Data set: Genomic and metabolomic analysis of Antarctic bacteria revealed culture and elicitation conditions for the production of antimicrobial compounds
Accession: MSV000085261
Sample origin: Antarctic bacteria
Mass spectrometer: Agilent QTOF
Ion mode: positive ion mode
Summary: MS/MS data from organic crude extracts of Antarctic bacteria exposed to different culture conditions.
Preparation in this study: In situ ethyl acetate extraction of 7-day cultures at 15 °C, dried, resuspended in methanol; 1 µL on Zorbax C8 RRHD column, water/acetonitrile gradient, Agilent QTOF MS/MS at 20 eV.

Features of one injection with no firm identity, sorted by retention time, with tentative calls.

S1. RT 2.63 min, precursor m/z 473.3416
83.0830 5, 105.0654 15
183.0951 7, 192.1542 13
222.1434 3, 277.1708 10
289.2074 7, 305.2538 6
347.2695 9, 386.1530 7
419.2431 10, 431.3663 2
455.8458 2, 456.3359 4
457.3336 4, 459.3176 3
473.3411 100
Composition C24H50NaO7+; not identified further. Another ion of the same compound would help confirm this.

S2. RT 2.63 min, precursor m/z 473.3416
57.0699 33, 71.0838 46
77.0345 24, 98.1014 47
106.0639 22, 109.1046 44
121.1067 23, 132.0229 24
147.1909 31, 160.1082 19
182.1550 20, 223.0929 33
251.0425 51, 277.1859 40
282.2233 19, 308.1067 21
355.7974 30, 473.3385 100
Composition C24H50NaO7+; not identified further. Another ion of the same compound would help confirm this. Some main peaks are unassigned, so the spectrum may be mixed.

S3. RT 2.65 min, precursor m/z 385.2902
57.0317 8 C3H5O+, 57.0690 14 C4H9+
67.0524 3, 75.0461 11
81.0691 6 C6H9+, 83.0834 4
85.0990 7, 87.0451 4 C4H7O2+
95.0839 10, 109.0629 6
111.1137 3, 123.1129 3
125.1351 4, 131.0694 9 C6H11O3+
151.1480 6 C11H19+, 157.0537 3
208.1396 5, 385.2878 100 C20H42NaO5+ (precursor)
Best ion formula, uncertain: C20H42NaO5+.
Possible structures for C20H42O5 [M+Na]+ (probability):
3-(2-hydroxy-3-tetradecoxypropoxy)propane-1,2-diol, CCCCCCCCCCCCCCOCC(O)COCC(O)CO, p=0.24
other, p=0.76

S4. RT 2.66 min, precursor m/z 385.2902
57.0328 100 C3H5O+, 57.0693 68 C4H9+
58.0776 11, 59.0492 11 C3H7O+
68.0575 20, 69.0692 5 C5H9+
71.0857 20 C5H11+, 72.0890 26
75.0433 20 C3H7O2+, 85.1009 24 C6H13+
95.0877 5, 96.0867 14
107.0813 9, 109.1022 15 C8H13+
190.0793 3, 310.2272 14
385.2939 12 C20H42NaO5+ (precursor)
[M+Na]+ of C20H42O5; a weak lead is 3,6,9,12-Tetraoxatetracosan-1-ol, CCCCCCCCCCCCOCCOCCOCCOCCO or something close to it. Another ion of the same compound would help confirm this.

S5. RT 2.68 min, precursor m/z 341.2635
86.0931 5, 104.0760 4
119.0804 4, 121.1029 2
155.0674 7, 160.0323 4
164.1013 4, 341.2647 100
Composition C18H38NaO4+; not identified further. Another ion of the same compound would help confirm this.

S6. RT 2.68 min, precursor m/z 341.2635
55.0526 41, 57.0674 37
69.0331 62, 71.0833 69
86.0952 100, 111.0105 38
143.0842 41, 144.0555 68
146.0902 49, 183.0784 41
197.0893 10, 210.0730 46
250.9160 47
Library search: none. No formula scored well. Low-mass fragments fit 86.0952 C5H12N+, 55.0526 C4H7+. Often a marker: 86.0952 (leucine or isoleucine immonium); isomers are possible.

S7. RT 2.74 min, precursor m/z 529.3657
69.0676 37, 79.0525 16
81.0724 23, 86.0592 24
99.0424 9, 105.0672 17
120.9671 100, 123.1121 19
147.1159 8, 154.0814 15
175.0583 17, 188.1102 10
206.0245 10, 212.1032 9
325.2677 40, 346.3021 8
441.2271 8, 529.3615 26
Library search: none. No formula scored well. Low-mass fragments fit 86.0592 C4H8NO+.

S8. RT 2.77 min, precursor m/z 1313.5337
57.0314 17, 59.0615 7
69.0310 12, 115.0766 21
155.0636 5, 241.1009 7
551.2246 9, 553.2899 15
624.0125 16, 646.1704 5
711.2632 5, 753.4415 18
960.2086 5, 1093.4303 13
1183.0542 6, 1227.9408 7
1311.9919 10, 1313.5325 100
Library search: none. No formula scored well. Low-mass fragments fit 115.0766 C6H11O2+, 59.0615 C2H7N2+.

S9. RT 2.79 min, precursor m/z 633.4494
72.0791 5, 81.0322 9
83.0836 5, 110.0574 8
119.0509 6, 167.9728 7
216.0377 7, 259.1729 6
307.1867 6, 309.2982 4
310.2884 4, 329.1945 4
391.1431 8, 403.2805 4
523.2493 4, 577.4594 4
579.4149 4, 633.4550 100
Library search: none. No formula scored well. Mass differences fit 3 H2O to 579.4149. Low-mass fragments fit 72.0791 C4H10N+.

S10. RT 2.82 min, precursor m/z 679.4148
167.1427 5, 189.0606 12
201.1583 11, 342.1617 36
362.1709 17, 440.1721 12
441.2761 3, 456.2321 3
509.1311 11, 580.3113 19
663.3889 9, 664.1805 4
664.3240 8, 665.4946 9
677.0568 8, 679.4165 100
Best ion formula, uncertain: C39H60NaO8+. Another ion of the same compound would help confirm this.

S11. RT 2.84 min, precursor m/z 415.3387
57.0329 12 C3H5O+, 57.0692 5 C4H9+
67.0519 3, 71.0844 3 C5H11+
75.0435 25 C3H7O2+, 81.0712 3 C6H9+
83.0829 3, 87.0447 3 C4H7O2+
95.0844 5 C7H11+, 97.1009 4 C7H13+
109.1008 3 C8H13+, 123.1167 3 C9H15+
125.1317 3 C9H17+, 131.0712 20 C6H11O3+
267.2671 14 C18H35O+ loss of C6H12O4, 268.2705 3
341.2956 2, 415.3416 100 C24H47O5+ (precursor)
C24H47O5+; most likely C24H46O5 as [M+H]+. No structure assigned.
Possible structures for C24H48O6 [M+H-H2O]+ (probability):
3-(2,3-Dihydroxypropoxy)-2-hydroxypropyl stearate, CCCCCCCCCCCCCCCCCC(=O)OCC(O)COCC(O)CO, p=0.11
[2-(2,3-dihydroxypropoxy)-3-hydroxypropyl] octadecanoate, CCCCCCCCCCCCCCCCCC(=O)OCC(CO)OCC(O)CO, p=0.03
other, p=0.86

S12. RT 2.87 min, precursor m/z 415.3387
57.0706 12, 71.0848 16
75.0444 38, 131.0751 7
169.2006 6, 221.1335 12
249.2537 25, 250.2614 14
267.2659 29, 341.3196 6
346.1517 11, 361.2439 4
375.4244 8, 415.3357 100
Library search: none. No formula scored well. Low-mass fragments fit 75.0444 C3H7O2+, 71.0848 C5H11+, 57.0706 C4H9+.

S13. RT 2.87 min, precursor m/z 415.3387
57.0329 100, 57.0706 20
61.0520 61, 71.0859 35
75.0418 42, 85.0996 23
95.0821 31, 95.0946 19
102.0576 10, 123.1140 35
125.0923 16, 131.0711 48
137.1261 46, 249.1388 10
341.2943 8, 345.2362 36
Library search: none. No formula scored well. Low-mass fragments fit 85.0996 C6H13+, 71.0859 C5H11+, 57.0706 C4H9+, 57.0329 C3H5O+.

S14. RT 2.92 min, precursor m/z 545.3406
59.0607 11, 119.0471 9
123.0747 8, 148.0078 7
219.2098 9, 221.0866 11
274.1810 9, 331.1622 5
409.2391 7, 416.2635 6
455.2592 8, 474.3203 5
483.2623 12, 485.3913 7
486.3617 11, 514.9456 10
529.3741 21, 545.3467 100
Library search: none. No formula scored well. Low-mass fragments fit 59.0607 C2H7N2+.

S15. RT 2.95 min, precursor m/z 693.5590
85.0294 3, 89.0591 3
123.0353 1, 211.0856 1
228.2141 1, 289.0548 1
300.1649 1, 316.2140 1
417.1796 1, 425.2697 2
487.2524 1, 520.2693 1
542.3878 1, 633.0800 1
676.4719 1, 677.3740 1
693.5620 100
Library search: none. No formula scored well. Low-mass fragments fit 89.0591 C4H9O2+, 85.0294 C4H5O2+. Often a marker: 89.0591 (polyethylene glycol unit); isomers are possible.
